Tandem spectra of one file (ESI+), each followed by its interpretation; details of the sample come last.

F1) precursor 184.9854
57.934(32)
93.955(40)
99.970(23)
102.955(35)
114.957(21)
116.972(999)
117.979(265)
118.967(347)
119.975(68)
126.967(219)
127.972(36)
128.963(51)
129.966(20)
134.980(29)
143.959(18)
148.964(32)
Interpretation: Likely inorganic or metal-containing ion. Confidence 0.80. RT 12.0 min.

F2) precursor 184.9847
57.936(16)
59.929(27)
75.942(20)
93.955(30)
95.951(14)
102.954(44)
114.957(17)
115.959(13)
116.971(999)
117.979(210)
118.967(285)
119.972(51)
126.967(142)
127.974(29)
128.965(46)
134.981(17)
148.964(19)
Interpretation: Likely inorganic or metal-containing ion. Confidence 0.80. RT 11.7 min.

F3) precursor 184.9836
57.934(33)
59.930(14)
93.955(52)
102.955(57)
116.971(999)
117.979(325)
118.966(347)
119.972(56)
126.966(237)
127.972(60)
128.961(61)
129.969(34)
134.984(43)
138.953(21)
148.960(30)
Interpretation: Likely inorganic or metal-containing ion. Confidence 0.80. RT 10.8 min.

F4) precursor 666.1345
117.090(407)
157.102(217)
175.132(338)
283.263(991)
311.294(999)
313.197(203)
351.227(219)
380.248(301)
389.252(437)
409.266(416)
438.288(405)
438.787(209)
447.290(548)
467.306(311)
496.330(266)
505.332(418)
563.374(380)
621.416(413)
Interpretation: Small ions: 157.102 C12H13+. No formula scored well. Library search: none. RT 11.8 min.

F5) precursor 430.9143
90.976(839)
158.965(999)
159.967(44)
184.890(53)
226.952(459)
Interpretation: Likely inorganic or metal-containing ion. Confidence 0.80. RT 12.3 min.

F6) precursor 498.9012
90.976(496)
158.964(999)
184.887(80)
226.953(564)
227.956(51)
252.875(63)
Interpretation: Reads as salt cluster ion (C7H3O10F6Na6+). Confidence 0.96. RT 12.3 min.

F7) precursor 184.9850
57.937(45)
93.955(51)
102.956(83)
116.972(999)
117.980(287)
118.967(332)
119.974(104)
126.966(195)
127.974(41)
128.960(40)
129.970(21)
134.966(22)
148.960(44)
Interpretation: Likely inorganic or metal-containing ion. Confidence 0.80. RT 12.0 min.

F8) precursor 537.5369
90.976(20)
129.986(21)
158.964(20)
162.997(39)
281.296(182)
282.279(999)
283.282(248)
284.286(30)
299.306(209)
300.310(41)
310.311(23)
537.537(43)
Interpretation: [M+H]+ of C34H68N2O2; a weak lead is N-[2-(hexadecanoylamino)ethyl]hexadecanamide, CCCCCCCCCCCCCCCC(=O)NCCNC(=O)CCCCCCCCCCCCCCC or something close to it. Class: Fatty Acyls. Confidence 0.68. RT 12.0 min.
Ranked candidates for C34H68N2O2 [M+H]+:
N-[2-(hexadecanoylamino)ethyl]hexadecanamide, CCCCCCCCCCCCCCCC(=O)NCCNC(=O)CCCCCCCCCCCCCCC (0.68)
not listed (0.32)
Peaks:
281.296: C18H37N2+
282.279: C18H36NO+
299.306: C18H39N2O+
537.537: C34H69N2O2+ (precursor)

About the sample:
Organism: Rattus norvegicus
Mass spectrometer: impact
This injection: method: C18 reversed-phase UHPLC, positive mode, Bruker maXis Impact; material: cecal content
Keywords: GNPS, Metabolomics
